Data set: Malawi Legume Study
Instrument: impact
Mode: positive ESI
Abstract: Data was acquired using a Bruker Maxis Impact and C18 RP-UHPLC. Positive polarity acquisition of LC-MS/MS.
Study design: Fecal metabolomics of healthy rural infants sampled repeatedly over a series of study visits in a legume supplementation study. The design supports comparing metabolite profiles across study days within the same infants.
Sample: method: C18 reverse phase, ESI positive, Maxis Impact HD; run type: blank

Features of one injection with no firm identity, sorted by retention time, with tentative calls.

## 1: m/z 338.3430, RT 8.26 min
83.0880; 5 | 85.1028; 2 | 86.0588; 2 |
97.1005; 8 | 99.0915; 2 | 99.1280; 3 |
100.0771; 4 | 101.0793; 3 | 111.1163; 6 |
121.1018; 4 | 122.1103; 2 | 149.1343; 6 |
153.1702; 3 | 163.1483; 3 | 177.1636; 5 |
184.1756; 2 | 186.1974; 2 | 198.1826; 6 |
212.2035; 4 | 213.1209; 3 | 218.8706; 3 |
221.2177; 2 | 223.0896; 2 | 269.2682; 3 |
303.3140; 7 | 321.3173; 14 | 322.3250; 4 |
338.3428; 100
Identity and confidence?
C22H44NO+; most likely C22H43NO as [M+H]+. No structure assigned.

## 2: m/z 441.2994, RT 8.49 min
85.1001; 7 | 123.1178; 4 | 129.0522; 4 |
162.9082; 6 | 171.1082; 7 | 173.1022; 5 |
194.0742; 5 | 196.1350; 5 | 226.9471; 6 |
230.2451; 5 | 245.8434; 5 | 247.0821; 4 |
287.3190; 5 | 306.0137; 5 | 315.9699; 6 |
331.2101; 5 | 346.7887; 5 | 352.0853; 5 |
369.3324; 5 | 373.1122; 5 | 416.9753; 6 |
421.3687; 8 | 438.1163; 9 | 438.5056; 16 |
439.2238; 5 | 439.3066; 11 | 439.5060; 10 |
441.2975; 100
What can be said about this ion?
Best ion formula, uncertain: C26H42NaO4+. Another ion of the same compound would help confirm this.

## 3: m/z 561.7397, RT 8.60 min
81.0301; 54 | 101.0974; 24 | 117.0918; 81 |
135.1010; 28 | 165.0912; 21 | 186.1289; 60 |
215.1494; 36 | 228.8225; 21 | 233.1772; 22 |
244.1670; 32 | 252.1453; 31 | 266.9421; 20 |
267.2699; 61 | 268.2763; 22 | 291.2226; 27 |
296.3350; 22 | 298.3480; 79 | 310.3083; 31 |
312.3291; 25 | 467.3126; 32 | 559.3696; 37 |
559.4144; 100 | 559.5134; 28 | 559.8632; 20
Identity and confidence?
Fragments with one fitting formula: 135.1010 C6H15O3+, 117.0918 C6H13O2+, 101.0974 C6H13O+. No formula scored well. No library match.

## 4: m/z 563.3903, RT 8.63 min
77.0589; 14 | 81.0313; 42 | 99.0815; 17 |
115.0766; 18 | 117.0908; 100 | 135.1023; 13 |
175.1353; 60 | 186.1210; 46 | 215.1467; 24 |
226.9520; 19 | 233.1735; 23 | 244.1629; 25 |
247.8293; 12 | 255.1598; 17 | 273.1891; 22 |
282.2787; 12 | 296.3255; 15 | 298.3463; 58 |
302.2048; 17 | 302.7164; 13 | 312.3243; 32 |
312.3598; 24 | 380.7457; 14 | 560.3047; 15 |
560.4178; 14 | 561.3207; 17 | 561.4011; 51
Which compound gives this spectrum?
Fragments with one fitting formula: 135.1023 C6H15O3+, 115.0766 C6H11O2+, 99.0815 C6H11O+, 77.0589 C3H9O2+. No formula scored well. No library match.

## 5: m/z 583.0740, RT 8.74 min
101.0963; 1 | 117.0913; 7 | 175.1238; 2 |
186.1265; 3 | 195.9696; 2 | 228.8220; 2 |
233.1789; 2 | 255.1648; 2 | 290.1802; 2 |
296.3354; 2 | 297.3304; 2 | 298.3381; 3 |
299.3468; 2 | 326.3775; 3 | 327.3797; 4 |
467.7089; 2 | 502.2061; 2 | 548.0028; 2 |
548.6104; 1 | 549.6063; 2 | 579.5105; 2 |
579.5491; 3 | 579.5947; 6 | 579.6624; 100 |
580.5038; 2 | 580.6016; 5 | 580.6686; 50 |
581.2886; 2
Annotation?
Reads as inorganic or metal-containing ion.

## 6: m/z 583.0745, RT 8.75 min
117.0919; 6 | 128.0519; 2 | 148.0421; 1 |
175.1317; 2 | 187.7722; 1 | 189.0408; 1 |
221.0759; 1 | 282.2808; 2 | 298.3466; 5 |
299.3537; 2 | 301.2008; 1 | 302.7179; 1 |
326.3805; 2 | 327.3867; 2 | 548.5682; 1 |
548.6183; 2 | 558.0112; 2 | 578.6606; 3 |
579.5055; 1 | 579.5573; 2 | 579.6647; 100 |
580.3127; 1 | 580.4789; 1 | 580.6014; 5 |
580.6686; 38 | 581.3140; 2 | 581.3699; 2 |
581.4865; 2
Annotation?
Reads as inorganic or metal-containing ion.

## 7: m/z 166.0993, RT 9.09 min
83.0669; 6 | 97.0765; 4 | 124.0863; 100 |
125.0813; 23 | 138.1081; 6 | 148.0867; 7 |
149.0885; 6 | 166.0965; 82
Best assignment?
C8H12N3O+; most likely C8H11N3O as [M+H]+. No structure assigned.
Annotated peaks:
  124.0863 = C6H10N3+ (C2H2O lost)
  148.0867 = C8H10N3+ (H2O lost)
  166.0965 = C8H12N3O+ (precursor)
Possible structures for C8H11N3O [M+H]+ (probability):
  N-(2,4-diaminophenyl)acetamide, CC(=O)Nc1ccc(N)cc1N 6%
  CC(=O)Nc1ccc(C)c(N)n1 (in silico) 5%
  CC(=O)Nc1nc(N)ccc1C (in silico) 4%
  CC(=O)Nc1cc(C)cc(N)n1 (in silico) 4%
  other 81%

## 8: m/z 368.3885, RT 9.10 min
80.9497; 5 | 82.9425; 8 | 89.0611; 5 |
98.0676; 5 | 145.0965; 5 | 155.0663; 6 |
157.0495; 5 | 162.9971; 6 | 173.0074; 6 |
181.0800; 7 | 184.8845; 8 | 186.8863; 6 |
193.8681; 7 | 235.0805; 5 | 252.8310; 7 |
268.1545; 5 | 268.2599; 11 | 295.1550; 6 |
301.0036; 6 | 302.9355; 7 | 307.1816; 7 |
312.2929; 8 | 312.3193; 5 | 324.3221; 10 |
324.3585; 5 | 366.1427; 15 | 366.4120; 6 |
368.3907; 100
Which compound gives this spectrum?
Best ion formula, uncertain: C24H50NO+. This scan alone may not settle the call.
